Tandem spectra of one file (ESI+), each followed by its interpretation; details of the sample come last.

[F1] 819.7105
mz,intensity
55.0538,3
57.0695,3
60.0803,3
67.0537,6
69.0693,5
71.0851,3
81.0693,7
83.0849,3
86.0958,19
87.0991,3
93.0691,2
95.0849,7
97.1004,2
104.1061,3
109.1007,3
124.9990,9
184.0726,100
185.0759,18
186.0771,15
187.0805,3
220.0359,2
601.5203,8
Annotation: Small ions: 95.0849 C7H11+, 86.0958 C5H12N+, 81.0693 C6H9+, 67.0537 C5H7+. Formula: undetermined. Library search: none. Observed at 12.9 min.

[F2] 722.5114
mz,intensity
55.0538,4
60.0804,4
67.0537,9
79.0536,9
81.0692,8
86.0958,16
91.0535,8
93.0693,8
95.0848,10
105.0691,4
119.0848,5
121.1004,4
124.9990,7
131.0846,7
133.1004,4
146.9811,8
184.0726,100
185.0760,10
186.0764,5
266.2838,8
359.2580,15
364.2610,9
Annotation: Best ion formula, uncertain: C41H73NO7P+. Likely class: Glycerophospholipids. Observed at 13.0 min.
Assigned peaks: m/z 60.0804 C3H10N+; m/z 67.0537 C5H7+; m/z 79.0536 C6H7+; m/z 81.0692 C6H9+; m/z 86.0958 C5H12N+; m/z 91.0535 C7H7+; m/z 93.0693 C7H9+; m/z 95.0848 C7H11+; m/z 105.0691 C8H9+; m/z 119.0848 C9H11+; m/z 124.9990 C2H6O4P+; m/z 131.0846 C10H11+; m/z 184.0726 C5H15NO4P+; m/z 359.2580 C26H33N+•; m/z 364.2610 C25H34NO+

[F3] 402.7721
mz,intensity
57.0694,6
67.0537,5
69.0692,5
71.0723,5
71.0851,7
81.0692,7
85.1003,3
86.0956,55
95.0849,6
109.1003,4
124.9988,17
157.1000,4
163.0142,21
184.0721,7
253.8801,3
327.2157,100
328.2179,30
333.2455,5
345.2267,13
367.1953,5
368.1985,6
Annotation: Small ions: 95.0849 C7H11+, 86.0956 C5H12N+, 81.0692 C6H9+, 71.0851 C5H11+, 67.0537 C5H7+, 57.0694 C4H9+. Formula: undetermined. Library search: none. Observed at 13.0 min.

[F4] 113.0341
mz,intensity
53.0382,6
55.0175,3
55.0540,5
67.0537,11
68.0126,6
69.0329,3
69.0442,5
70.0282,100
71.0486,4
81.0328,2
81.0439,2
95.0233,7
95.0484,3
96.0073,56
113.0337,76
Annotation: [M+H]+ of C4H4N2O2; probably Uracil, O=c1cc[nH]c(=O)[nH]1 or a near isomer. Likely class: Diazines. Observed at 13.1 min.
Chance of each structure for C4H4N2O2 [M+H]+: 0.40 Uracil, O=c1cc[nH]c(=O)[nH]1; 0.60 not listed
Assigned peaks: m/z 68.0126 C3H2NO+ loss of CH3NO; m/z 69.0442 C3H5N2+ loss of CO2; m/z 70.0282 C3H4NO+ loss of HNCO; m/z 95.0233 C4H3N2O+ loss of H2O; m/z 96.0073 C4H2NO2+ loss of NH3; m/z 113.0337 C4H5N2O2+ precursor

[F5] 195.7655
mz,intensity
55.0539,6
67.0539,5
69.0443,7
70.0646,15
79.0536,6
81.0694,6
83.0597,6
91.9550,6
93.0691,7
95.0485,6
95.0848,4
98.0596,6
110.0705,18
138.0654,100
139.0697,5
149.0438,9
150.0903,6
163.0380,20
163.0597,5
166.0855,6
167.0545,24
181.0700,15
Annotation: Formula: undetermined. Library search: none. Observed at 13.1 min.

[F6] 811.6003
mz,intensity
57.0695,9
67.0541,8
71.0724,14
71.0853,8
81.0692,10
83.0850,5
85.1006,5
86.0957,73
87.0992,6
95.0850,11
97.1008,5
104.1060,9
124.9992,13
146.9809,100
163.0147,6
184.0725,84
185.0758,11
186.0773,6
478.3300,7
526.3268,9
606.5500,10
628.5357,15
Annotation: Best ion formula, uncertain: C46H85NO8P+. The selected precursor is its M+1 isotope peak. Observed at 13.2 min.

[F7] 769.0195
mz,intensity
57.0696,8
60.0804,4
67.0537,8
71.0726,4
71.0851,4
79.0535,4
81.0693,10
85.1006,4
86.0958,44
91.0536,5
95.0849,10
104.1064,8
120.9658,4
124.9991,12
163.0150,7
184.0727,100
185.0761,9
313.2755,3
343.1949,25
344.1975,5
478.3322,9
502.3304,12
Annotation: Small ions: 104.1064 C5H14NO+, 95.0849 C7H11+, 86.0958 C5H12N+, 81.0693 C6H9+, 67.0537 C5H7+, 57.0696 C4H9+. Formula: undetermined. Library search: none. Observed at 13.2 min.

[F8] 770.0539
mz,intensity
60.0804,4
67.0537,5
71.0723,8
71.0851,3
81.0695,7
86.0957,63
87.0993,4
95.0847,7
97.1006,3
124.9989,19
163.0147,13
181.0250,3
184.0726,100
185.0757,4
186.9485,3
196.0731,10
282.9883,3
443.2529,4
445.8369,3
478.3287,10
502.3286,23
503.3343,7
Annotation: Small ions: 95.0847 C7H11+, 86.0957 C5H12N+, 81.0695 C6H9+, 67.0537 C5H7+. Formula: undetermined. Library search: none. Observed at 13.3 min.

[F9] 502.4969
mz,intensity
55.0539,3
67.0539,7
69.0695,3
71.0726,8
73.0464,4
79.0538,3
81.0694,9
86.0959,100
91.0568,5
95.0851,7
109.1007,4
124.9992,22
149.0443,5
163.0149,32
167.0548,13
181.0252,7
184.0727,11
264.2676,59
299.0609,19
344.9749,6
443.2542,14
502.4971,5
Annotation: Ion C34H64NO+, likely [M+H-2H2O]+ of C34H67NO3; structure open. Observed at 13.3 min.
Assigned peaks: m/z 67.0539 C5H7+; m/z 81.0694 C6H9+; m/z 86.0959 C5H12N+; m/z 95.0851 C7H11+; m/z 264.2676 C18H34N+; m/z 502.4971 C34H64NO+ precursor

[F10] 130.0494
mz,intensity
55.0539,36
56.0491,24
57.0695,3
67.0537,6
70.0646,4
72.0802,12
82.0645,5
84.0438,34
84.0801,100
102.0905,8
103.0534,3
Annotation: Ion C5H8NO3+, likely [M+H]+ of C5H7NO3; structure open. Much of the strong signal is not assigned to this ion. Observed at 13.3 min.

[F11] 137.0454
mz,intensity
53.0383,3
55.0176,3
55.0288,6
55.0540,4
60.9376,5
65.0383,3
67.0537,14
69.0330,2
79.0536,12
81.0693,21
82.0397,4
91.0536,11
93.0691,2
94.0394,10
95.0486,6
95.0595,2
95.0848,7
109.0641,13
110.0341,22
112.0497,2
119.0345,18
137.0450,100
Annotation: [M+H]+ of C5H4N4O; probably Hypoxanthine, Oc1ncnc2nc[nH]c12 or a near isomer. Observed at 13.4 min.

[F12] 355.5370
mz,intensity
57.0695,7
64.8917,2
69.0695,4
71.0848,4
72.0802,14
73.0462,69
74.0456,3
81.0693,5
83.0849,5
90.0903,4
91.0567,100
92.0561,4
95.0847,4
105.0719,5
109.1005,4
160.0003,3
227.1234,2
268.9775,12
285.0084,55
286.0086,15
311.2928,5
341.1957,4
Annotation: Small ions: 81.0693 C6H9+, 72.0802 C4H10N+, 57.0695 C4H9+. Formula: undetermined. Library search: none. Observed at 13.4 min.

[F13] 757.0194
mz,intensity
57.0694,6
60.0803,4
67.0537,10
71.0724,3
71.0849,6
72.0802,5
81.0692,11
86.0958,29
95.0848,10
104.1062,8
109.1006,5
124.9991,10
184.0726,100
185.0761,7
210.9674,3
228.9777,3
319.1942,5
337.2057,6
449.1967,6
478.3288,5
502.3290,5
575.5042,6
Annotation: Small ions: 104.1062 C5H14NO+, 95.0848 C7H11+, 86.0958 C5H12N+, 81.0692 C6H9+, 71.0849 C5H11+, 67.0537 C5H7+, 57.0694 C4H9+. Formula: undetermined. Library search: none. Observed at 13.5 min.

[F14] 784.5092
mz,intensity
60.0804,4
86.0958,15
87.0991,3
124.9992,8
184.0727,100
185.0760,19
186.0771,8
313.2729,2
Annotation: Tentatively the lipid PC 34:5;O2 (C42H74NO10P, [M+H]+). Observed at 13.5 min.
Assigned peaks: m/z 86.0958 C5H12N+; m/z 124.9992 C2H6O4P+; m/z 184.0727 C5H15NO4P+

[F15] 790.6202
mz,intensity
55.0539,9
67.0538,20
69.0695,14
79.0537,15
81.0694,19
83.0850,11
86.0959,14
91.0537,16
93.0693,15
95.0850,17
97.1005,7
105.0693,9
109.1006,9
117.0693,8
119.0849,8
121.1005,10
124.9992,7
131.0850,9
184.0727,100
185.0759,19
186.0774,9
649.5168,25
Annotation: Small ions: 131.0850 C10H11+, 121.1005 C9H13+, 119.0849 C9H11+, 117.0693 C9H9+, 109.1006 C8H13+, 105.0693 C8H9+, 97.1005 C7H13+, 95.0850 C7H11+, 93.0693 C7H9+, 91.0537 C7H7+, 86.0959 C5H12N+, 83.0850 C6H11+, 81.0694 C6H9+, 79.0537 C6H7+, 69.0695 C5H9+, 67.0538 C5H7+, 55.0539 C4H7+. Formula: undetermined. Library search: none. Observed at 13.6 min.

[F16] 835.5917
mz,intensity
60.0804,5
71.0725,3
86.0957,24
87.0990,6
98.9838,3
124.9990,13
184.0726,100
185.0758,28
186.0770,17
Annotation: Small ions: 86.0957 C5H12N+, 60.0804 C3H10N+. Formula: undetermined. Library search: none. Observed at 13.6 min.

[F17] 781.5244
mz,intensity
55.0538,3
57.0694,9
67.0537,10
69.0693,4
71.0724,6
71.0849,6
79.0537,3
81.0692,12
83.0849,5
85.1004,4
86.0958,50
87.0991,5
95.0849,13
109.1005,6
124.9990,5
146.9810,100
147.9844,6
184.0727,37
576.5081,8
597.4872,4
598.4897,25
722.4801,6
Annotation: Small ions: 109.1005 C8H13+, 95.0849 C7H11+, 86.0958 C5H12N+, 81.0692 C6H9+, 71.0849 C5H11+, 67.0537 C5H7+, 57.0694 C4H9+. Formula: undetermined. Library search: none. Observed at 13.6 min.

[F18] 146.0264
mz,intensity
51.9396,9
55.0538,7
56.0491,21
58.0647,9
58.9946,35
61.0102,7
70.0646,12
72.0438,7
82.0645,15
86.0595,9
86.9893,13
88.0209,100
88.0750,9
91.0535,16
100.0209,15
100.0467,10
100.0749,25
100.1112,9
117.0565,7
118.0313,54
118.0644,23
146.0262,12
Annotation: Ion C5H8NO2S+, likely [M+H]+ of C5H7NO2S; structure open. Observed at 13.7 min.
Chance of each structure for C5H7NO2S [M+H]+: 0.06 2-oxo-2-(1,3-thiazolidin-4-yl)acetaldehyde, O=CC(=O)C1CSCN1; 0.06 2-oxo-2-(1,3-thiazolidin-5-yl)acetaldehyde, O=CC(=O)C1CNCS1; 0.88 not listed
Assigned peaks: m/z 55.0538 C4H7+ loss of CHNO2S; m/z 56.0491 C3H6N+ loss of C2H2O2S; m/z 58.0647 C3H8N+ loss of C2O2S; m/z 58.9946 C2H3S+ loss of C3H5NO2; m/z 61.0102 C2H5S+ loss of C3H3NO2; m/z 70.0646 C4H8N+ loss of CO2S; m/z 72.0438 C3H6NO+ loss of C2H2OS; m/z 82.0645 C5H8N+ loss of O2S; m/z 86.0595 C4H8NO+ loss of COS; m/z 86.9893 C3H3OS+ loss of C2H5NO; m/z 88.0209 C3H6NS+ loss of C2H2O2; m/z 100.0209 C4H6NS+ loss of CH2O2; m/z 118.0313 C4H8NOS+ loss of CO; m/z 146.0262 C5H8NO2S+ precursor

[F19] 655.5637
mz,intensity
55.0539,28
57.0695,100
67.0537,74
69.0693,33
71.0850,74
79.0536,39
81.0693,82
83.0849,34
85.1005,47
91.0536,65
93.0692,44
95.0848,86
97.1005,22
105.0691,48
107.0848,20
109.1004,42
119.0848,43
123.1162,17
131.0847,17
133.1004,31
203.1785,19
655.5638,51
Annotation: Best ion formula, uncertain: C43H75O4+. Observed at 13.7 min.
Assigned peaks: m/z 55.0539 C4H7+; m/z 57.0695 C4H9+; m/z 67.0537 C5H7+; m/z 69.0693 C5H9+; m/z 71.0850 C5H11+; m/z 79.0536 C6H7+; m/z 81.0693 C6H9+; m/z 83.0849 C6H11+; m/z 85.1005 C6H13+; m/z 91.0536 C7H7+; m/z 93.0692 C7H9+; m/z 95.0848 C7H11+; m/z 97.1005 C7H13+; m/z 105.0691 C8H9+; m/z 107.0848 C8H11+; m/z 109.1004 C8H13+; m/z 119.0848 C9H11+; m/z 123.1162 C9H15+; m/z 131.0847 C10H11+; m/z 133.1004 C10H13+; m/z 203.1785 C15H23+; m/z 655.5638 C43H75O4+ precursor

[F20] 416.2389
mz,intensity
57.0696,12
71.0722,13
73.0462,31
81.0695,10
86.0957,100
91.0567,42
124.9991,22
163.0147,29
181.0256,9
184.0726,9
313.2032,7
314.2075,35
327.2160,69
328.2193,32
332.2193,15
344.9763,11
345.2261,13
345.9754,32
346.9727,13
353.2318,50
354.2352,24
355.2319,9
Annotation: Small ions: 86.0957 C5H12N+, 81.0695 C6H9+, 57.0696 C4H9+. Formula: undetermined. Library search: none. Observed at 13.7 min.

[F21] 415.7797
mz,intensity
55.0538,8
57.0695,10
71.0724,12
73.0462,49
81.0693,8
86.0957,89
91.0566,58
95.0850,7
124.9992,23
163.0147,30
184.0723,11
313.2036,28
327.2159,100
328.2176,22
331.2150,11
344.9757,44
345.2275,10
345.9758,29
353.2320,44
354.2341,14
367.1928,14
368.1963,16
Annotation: Small ions: 95.0850 C7H11+, 86.0957 C5H12N+, 81.0693 C6H9+, 57.0695 C4H9+, 55.0538 C4H7+. Formula: undetermined. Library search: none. Observed at 13.7 min.

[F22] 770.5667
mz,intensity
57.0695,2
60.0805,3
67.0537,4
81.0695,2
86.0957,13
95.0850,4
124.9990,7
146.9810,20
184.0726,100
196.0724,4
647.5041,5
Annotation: Best ion formula, uncertain: C43H81NO8P+. Observed at 13.7 min.
Assigned peaks: m/z 86.0957 C5H12N+; m/z 95.0850 C7H11+; m/z 124.9990 C2H6O4P+; m/z 184.0726 C5H15NO4P+

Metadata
MS platform: Orbitrap Fusion Lumos
Run type: blank
Method: C18 HSS T3, positive mode
Study: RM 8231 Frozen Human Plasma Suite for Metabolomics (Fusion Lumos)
